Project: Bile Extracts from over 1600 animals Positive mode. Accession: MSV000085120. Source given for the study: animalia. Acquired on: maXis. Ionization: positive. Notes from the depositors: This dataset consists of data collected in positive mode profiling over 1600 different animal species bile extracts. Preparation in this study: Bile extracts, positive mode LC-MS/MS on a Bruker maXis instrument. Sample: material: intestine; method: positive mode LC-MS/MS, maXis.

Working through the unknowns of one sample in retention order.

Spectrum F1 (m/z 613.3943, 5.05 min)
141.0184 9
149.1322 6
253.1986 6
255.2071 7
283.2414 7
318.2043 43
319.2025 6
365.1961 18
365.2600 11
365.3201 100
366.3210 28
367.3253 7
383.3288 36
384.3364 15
Ion C33H57O10+, likely [M+H]+ of C33H56O10; structure open.

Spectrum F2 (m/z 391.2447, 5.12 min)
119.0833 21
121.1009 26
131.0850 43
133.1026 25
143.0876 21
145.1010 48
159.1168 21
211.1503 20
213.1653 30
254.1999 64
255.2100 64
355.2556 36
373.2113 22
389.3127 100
Composition C21H36NaO5+; not identified further. This ion alone may not settle the call. Estimated probability 0.91.
Fragment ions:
255.2100 C19H27+
159.1168 C12H15+
145.1010 C11H13+
131.0850 C10H11+
121.1009 C9H13+

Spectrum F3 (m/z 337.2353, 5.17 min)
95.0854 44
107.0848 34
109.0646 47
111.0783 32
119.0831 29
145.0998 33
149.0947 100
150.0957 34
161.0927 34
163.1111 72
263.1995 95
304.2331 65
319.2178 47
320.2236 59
Ion C20H33O4+, likely [M+H]+ of C20H32O4; structure open. Estimated probability 0.75.
Fragment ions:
263.1995 C17H27O2+ (loss of C3H6O2)
163.1111 C11H15O+
149.0947 C10H13O+
145.0998 C11H13+
109.0646 C7H9O+
107.0848 C8H11+
95.0854 C7H11+

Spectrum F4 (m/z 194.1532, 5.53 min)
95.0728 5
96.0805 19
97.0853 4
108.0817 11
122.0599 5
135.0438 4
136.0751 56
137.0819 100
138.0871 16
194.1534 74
Ion C12H20NO+, likely [M+H]+ of C12H19NO; structure open. Estimated probability 0.83.
Fragment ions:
194.1534 C12H20NO+ (precursor)
136.0751 C8H10NO+ (loss of C4H10)
122.0599 C7H8NO+ (loss of C5H12)
108.0817 C7H10N+ (loss of C5H10O)
96.0805 C6H10N+ (loss of C6H10O)

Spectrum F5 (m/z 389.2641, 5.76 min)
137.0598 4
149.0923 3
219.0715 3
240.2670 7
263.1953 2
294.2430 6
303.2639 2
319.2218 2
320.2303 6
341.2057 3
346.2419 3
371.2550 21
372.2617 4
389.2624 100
Neutral losses: H2O to 371.2550, C3H2O3 to 303.2639. Tentative formulas, best first: C19H37N2O6+ (85% of fragment height). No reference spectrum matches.

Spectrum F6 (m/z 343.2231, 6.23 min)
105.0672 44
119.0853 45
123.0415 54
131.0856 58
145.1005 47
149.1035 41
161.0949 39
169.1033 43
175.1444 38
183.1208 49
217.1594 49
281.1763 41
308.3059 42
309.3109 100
Ion formula probably C20H32NaO3+. This scan alone may not settle the call.

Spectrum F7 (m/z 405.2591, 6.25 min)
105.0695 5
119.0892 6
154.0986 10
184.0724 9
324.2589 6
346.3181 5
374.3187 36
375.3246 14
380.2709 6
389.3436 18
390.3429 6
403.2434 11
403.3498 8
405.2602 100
Low-mass fragments fit 105.0695 C8H9+. No confident formula. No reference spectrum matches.

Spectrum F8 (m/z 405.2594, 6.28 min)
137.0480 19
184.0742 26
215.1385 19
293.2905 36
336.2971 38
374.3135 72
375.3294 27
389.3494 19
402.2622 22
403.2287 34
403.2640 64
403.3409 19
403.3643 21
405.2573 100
No confident formula. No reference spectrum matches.

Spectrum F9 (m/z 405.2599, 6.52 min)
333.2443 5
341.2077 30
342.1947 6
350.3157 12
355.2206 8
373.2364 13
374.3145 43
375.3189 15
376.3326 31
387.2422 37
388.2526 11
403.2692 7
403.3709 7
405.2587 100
Ion formula probably C22H38NaO5+. Much of the strong signal is not assigned to this ion.

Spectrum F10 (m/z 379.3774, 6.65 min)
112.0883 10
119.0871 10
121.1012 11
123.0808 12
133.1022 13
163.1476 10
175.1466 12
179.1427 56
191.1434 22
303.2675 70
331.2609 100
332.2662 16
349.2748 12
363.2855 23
Low-mass fragments fit 163.1476 C12H19+, 121.1012 C9H13+. No confident formula. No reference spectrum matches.

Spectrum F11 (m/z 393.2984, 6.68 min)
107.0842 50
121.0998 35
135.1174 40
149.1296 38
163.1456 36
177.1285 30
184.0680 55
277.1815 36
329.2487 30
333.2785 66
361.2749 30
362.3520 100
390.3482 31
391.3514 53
Ion formula probably C24H41O4+. Much of the strong signal is not assigned to this ion.

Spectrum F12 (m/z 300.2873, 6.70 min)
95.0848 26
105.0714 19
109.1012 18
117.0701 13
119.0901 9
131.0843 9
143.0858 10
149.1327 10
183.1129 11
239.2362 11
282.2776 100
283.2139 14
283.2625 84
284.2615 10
[M+H]+ of C18H37NO2; a weak lead is Palmitoylethanolamide, CCCCCCCCCCCCCCCC(=O)NCCO or something close to it. Estimated probability 0.68.
Chance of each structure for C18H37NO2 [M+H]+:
Palmitoylethanolamide, CCCCCCCCCCCCCCCC(=O)NCCO: 0.26
none of these: 0.74
Fragment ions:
283.2625 C18H35O2+ (loss of NH3)
282.2776 C18H36NO+ (loss of H2O)
239.2362 C16H31O+ (loss of C2H7NO)
149.1327 C11H17+
109.1012 C8H13+
95.0848 C7H11+

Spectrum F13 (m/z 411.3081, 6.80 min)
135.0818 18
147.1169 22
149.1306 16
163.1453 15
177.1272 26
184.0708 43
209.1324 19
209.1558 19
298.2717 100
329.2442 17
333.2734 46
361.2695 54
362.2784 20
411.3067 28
Low-mass fragments fit 147.1169 C11H15+. No confident formula. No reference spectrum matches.

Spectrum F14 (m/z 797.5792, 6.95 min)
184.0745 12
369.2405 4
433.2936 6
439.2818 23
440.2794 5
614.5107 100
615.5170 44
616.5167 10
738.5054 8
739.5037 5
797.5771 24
Ion formula probably C42H83N2NaO8P+. Estimated probability 0.57.
Fragment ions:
797.5771 C42H83N2NaO8P+ (precursor)
739.5037 C38H73N2NaO8P+ (loss of C4H10)
738.5054 C39H74NNaO8P+ (loss of C3H9N)
440.2794 C20H43NO7P+
184.0745 C12H10NO+

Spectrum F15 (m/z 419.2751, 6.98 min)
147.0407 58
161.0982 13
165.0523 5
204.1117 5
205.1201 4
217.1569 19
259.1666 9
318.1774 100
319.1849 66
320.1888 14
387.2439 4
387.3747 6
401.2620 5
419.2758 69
Ion C23H40NaO5+, likely [M+Na]+ of C23H40O5; structure open. Estimated probability 0.83.
Fragment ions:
419.2758 C23H40NaO5+ (precursor)
401.2620 C23H38NaO4+ (loss of H2O)
319.1849 C17H28NaO4+
259.1666 C15H24NaO2+
165.0523 C7H10NaO3+
147.0407 C7H8NaO2+

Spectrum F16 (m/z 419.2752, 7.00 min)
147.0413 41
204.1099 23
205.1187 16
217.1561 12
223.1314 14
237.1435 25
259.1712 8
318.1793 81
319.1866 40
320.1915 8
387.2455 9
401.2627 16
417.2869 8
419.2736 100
Ion C23H40NaO5+, likely [M+Na]+ of C23H40O5; structure open. This scan alone may not settle the call. Estimated probability 0.81.
Fragment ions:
419.2736 C23H40NaO5+ (precursor)
401.2627 C23H38NaO4+ (loss of H2O)
387.2455 C22H36NaO4+ (loss of CH4O)
319.1866 C17H28NaO4+
237.1435 C12H22NaO3+
205.1187 C11H18NaO2+
147.0413 C7H8NaO2+

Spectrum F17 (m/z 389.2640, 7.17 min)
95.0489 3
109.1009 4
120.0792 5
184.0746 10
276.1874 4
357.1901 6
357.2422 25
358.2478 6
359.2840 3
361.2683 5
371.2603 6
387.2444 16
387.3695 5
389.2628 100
Neutral losses: CO to 361.2683. Low-mass fragments fit 109.1009 C8H13+. No confident formula. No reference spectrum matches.

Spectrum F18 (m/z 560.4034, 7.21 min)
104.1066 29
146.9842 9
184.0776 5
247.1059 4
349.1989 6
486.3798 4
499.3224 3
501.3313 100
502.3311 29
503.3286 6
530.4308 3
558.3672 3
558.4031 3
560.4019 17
Likely the lipid LPC O-20:0 (C28H60NO6P, [M+Na]+). Estimated probability 0.76.
Fragment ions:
560.4019 C28H60NNaO6P+ (precursor)
501.3313 C25H51NaO6P+ (loss of C3H9N)
146.9842 C4H4O4P+
104.1066 C5H14NO+

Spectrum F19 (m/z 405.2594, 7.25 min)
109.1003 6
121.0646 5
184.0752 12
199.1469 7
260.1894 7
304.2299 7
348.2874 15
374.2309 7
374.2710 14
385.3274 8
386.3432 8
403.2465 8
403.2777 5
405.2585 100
No confident formula. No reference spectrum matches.

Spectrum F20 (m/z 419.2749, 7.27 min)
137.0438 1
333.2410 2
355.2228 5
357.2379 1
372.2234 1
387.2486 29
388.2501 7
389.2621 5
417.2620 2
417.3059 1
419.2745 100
Ion formula probably C23H40NaO5+. Estimated probability 0.51.
Fragment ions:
419.2745 C23H40NaO5+ (precursor)
389.2621 C22H38NaO4+ (loss of CH2O)
387.2486 C22H36NaO4+ (loss of CH4O)
137.0438 C4H9O5+

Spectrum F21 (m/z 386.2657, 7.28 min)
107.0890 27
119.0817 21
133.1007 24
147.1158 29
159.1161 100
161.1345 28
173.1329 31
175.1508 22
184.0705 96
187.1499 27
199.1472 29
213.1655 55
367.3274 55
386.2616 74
Low-mass fragments fit 159.1161 C12H15+, 133.1007 C10H13+. No confident formula. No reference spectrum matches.

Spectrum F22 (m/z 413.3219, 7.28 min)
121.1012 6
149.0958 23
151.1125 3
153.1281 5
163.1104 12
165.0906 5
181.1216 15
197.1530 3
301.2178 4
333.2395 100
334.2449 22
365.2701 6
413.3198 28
Low-mass fragments fit 153.1281 C10H17O+, 121.1012 C9H13+. No confident formula. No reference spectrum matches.

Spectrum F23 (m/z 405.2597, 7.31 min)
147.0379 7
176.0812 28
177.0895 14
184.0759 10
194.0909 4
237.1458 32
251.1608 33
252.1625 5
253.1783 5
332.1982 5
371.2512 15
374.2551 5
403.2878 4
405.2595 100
No confident formula. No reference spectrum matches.

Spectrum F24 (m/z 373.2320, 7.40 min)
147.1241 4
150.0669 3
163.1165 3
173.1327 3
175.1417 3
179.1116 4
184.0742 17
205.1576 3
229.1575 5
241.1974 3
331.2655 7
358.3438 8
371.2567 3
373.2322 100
Low-mass fragments fit 173.1327 C13H17+, 147.1241 C5H15N4O+. No confident formula. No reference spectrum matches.

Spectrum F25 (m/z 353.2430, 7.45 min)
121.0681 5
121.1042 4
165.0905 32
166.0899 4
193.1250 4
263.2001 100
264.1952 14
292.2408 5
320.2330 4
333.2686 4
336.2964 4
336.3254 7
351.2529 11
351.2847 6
Tentative formulas, best first: C19H33N2O4+ (45% of fragment height). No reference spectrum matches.

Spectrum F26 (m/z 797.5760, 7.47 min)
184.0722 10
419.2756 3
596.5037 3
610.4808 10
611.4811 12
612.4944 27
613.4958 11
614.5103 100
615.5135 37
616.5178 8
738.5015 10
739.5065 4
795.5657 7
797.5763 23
Ion formula probably C42H83N2NaO8P+. Estimated probability 0.57.
Fragment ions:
797.5763 C42H83N2NaO8P+ (precursor)
738.5015 C39H74NNaO8P+ (loss of C3H9N)

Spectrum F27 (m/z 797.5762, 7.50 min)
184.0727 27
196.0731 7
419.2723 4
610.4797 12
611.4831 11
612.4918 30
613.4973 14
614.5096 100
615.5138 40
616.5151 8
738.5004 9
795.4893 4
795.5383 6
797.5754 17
Ion formula probably C42H83N2NaO8P+. Estimated probability 0.57.
Fragment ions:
797.5754 C42H83N2NaO8P+ (precursor)
738.5004 C39H74NNaO8P+ (loss of C3H9N)

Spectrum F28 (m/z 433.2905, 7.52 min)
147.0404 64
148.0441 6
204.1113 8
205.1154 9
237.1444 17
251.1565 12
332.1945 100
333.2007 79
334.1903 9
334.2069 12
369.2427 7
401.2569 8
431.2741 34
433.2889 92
Ion formula probably C24H42NaO5+. May be an in-source fragment. Estimated probability 0.86.
Fragment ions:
433.2889 C24H42NaO5+ (precursor)
333.2007 C18H30NaO4+
237.1444 C12H22NaO3+
147.0404 C7H8NaO2+

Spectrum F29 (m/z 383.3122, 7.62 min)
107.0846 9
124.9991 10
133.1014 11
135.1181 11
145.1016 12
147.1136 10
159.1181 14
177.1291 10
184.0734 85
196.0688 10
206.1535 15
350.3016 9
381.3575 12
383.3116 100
Low-mass fragments fit 145.1016 C11H13+, 133.1014 C10H13+. No confident formula. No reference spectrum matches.
